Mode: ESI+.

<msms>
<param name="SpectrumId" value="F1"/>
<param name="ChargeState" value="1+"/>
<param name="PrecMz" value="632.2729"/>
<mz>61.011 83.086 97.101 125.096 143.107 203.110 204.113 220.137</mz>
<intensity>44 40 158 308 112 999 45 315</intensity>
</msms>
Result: Small ions: 143.107 C8H15O2+, 125.096 C8H13O+, 97.101 C7H13+. Eluted at 3.3 min.

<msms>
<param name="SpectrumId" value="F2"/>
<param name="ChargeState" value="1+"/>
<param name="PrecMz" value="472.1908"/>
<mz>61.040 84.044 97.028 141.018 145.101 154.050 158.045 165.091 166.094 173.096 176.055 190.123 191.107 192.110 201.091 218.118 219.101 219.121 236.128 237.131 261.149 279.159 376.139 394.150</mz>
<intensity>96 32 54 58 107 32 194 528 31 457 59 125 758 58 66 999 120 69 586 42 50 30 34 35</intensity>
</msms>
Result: Small ions: 158.045 C6H8NO4+, 145.101 C11H13+, 141.018 C6H5O4+, 97.028 C5H5O2+. Formula candidates: C20H30N3O10+ (score 0.08, explains 100%). Eluted at 3.1 min.

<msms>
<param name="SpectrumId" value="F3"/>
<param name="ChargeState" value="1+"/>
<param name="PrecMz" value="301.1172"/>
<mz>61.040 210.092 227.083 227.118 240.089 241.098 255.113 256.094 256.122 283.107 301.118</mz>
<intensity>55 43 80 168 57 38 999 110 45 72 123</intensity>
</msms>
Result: Mass differences fit CH2O2 to 255.113, C2H2O3 to 227.118. Likely formula C16H16N2O4 ([M+H]+, ion C16H17N2O4+). Eluted at 3.3 min.
Structure candidates for C16H16N2O4 [M+H]+, most likely first: C=CC1=C(C)C(=CC2=C(C)C(=CCC(=O)O)C(=O)N2)NC1=O (in silico) (0.05); C=CC1=C(C)C(=O)NC1=CC1=C(C)C(=CCC(=O)O)C(=O)N1 (in silico) (0.05); other (0.90)

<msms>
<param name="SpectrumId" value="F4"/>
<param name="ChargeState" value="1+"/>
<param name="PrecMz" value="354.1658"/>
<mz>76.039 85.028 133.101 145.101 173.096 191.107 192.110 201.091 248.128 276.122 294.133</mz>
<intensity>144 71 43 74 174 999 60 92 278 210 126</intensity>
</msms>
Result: Tentative composition C16H24N3O6+. Eluted at 3.3 min.

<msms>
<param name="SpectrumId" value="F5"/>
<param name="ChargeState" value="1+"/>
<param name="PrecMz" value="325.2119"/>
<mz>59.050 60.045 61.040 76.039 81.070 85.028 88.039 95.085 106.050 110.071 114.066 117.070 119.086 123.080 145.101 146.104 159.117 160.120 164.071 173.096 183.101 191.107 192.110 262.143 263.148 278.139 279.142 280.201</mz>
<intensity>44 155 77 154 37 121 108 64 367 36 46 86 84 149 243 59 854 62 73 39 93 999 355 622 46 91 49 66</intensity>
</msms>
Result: Fragment formulas: 262.143 C15H20NO3+, 191.107 C12H15O2+, 159.117 C12H15+. Tentative composition C17H29N2O4+. Eluted at 3.1 min.

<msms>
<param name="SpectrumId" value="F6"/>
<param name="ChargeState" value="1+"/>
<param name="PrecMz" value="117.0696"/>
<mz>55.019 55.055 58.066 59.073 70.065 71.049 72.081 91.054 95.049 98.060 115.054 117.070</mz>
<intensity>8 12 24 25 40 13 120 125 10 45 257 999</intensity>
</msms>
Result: Small ions: 115.054 C9H7+, 91.054 C7H7+. Possible markers: 91.054 (benzyl or tropylium). Eluted at 3.2 min.

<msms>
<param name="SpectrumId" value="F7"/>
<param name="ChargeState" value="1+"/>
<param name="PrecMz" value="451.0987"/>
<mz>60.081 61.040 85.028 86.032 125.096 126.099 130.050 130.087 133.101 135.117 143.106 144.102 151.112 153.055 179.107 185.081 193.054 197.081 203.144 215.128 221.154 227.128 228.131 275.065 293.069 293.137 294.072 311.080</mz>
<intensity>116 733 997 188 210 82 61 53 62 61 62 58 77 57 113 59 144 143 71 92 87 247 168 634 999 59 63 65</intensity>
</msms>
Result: Small ions: 151.112 C10H15O+, 143.106 C8H15O2+, 135.117 C10H15+, 133.101 C10H13+, 130.050 C5H8NO3+, 125.096 C8H13O+, 85.028 C4H5O2+, 60.081 C3H10N+. Possible markers: 85.028 (the acylcarnitine marker). Eluted at 3.3 min.

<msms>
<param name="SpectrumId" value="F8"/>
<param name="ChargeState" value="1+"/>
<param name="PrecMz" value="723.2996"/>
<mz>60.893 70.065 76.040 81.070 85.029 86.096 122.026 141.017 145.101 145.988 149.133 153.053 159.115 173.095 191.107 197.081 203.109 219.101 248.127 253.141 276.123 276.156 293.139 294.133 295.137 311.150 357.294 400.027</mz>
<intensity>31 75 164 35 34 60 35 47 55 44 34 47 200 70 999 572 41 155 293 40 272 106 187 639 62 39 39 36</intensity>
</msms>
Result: Small ions: 145.101 C11H13+, 86.096 C5H12N+, 76.040 C2H6NO2+, 70.065 C4H8N+. Eluted at 3.3 min.

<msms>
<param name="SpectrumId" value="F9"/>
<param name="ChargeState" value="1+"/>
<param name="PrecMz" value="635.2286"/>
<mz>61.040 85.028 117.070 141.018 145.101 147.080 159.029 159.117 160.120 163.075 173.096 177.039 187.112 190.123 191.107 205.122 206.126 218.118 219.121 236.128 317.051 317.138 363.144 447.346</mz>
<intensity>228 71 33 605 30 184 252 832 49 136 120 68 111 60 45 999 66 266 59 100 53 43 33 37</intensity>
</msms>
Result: Small ions: 159.117 C12H15+, 159.029 C6H7O5+, 85.028 C4H5O2+. Formula candidates: C26H39N2O16+ (score 0.54, explains 97%). Eluted at 3.2 min.

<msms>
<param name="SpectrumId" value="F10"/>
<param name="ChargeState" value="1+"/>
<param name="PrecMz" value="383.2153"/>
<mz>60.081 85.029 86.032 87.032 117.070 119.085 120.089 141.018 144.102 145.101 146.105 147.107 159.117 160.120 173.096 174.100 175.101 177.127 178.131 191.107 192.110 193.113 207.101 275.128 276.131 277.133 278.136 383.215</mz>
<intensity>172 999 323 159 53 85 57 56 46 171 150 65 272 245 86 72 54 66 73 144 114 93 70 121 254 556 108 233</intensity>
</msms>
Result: Small ions: 159.117 C12H15+, 145.101 C11H13+, 119.085 C9H11+, 117.070 C9H9+, 85.029 C4H5O2+, 60.081 C3H10N+. Possible markers: 85.029 (the acylcarnitine marker). Eluted at 3.3 min.

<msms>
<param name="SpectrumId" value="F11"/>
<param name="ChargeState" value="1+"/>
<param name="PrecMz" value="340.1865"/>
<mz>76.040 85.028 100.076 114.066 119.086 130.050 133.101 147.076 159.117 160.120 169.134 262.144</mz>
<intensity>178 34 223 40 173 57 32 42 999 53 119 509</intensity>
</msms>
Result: Formula candidates: C16H26N3O5+ (score 0.69, explains 97%). If right, neutral C16H25N3O5, [M+H]+. Under C16H26N3O5+: assigned ions: 262.144 C15H20NO3+, 159.117 C12H15+, 100.076 C5H10NO+. Eluted at 3.1 min.

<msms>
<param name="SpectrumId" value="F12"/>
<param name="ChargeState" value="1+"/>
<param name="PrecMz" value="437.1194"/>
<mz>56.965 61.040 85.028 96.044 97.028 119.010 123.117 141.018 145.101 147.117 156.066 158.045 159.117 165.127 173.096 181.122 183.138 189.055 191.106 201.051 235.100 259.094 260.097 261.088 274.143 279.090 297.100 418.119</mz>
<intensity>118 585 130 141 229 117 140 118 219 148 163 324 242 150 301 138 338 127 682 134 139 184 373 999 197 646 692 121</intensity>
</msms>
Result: Mass differences fit C6H8O6 to 261.088. Small ions: 159.117 C12H15+, 158.045 C6H8NO4+, 156.066 C7H10NO3+, 147.117 C11H15+, 145.101 C11H13+, 123.117 C9H15+, 97.028 C5H5O2+, 96.044 C5H6NO+. Eluted at 3.2 min.

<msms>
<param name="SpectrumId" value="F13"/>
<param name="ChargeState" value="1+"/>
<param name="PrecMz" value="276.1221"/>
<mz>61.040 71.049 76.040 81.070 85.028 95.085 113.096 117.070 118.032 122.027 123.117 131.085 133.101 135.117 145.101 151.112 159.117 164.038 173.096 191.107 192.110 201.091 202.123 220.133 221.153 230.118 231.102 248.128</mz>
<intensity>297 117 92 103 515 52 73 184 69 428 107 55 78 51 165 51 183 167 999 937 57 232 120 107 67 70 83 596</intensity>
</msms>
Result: Mass differences fit CO to 248.128, C2H2O3 to 202.123, C2H5NO2 to 201.091. Tentative composition C15H18NO4+. Eluted at 3.3 min.

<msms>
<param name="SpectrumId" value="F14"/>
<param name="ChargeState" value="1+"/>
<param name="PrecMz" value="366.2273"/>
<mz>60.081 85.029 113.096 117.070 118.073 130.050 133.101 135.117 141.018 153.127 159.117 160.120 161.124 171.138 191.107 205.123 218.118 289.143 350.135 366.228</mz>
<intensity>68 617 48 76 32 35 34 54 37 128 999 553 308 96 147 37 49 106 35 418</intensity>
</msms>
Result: Tentative composition C20H32NO5+. Eluted at 3.1 min.

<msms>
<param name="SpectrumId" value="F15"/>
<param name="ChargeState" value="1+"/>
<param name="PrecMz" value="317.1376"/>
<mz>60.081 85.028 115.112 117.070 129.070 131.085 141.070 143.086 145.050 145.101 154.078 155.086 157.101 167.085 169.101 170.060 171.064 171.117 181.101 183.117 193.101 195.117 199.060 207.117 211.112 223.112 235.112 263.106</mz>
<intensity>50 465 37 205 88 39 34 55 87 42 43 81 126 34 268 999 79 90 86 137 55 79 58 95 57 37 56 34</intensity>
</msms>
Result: The ion is C18H21O5+. Eluted at 3.2 min.

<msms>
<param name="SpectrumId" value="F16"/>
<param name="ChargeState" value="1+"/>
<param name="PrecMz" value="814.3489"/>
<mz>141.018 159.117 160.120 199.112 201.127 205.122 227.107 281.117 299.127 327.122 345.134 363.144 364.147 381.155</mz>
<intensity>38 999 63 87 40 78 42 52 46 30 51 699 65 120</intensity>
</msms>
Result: Tentative composition C38H56NO18+. This ion alone may not settle the call. Eluted at 3.1 min.

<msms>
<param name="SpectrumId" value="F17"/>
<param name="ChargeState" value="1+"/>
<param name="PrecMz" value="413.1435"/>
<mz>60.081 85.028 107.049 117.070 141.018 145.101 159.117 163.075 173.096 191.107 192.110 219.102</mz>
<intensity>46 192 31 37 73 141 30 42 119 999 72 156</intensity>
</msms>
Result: Assigned ions: 219.102 C13H15O3+, 191.107 C12H15O2+, 85.028 C4H5O2+. Tentative composition C19H25O10+. Eluted at 3.2 min.
Structure candidates for C19H24O10 [M+H]+, most likely first: CC(Cc1ccc(C(C)C(=O)OC2OC(C(=O)O)C(O)C(O)C2O)cc1)C(=O)O (0.10); other (0.90)

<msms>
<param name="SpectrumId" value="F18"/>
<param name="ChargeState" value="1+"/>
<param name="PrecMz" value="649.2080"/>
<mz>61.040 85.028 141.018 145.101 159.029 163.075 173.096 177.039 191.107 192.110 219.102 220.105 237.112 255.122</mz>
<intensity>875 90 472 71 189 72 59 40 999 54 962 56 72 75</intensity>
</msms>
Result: Small ions: 159.029 C6H7O5+, 145.101 C11H13+, 85.028 C4H5O2+. Formula candidates: C26H37N2O17+ (score 0.41, explains 98%). Eluted at 3.3 min.

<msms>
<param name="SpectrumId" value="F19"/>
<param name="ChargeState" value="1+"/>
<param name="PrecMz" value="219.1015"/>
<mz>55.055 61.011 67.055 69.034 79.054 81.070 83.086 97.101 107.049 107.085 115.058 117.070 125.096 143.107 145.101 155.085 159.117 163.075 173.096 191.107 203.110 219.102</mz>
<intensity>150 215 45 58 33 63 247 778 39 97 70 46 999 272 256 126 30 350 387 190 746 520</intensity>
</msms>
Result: Mass differences fit CO to 191.107, CH2O2 to 173.096, CH2O2 + H2O to 155.085, C2H2O3 to 145.101. Peaks explained: 173.096 C12H13O+, 163.075 C10H11O2+, 145.101 C11H13+, 83.086 C6H11+. The ion is C13H15O3+. Eluted at 3.2 min.

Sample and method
Organism: Homo sapiens
MS platform: Q Exactive
Study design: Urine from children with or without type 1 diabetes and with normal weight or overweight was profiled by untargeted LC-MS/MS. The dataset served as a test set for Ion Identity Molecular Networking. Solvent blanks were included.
Method: C18 RP-UHPLC, positive mode, Q Exactive
Material: urine
Project: IIN - Seed Urine Data
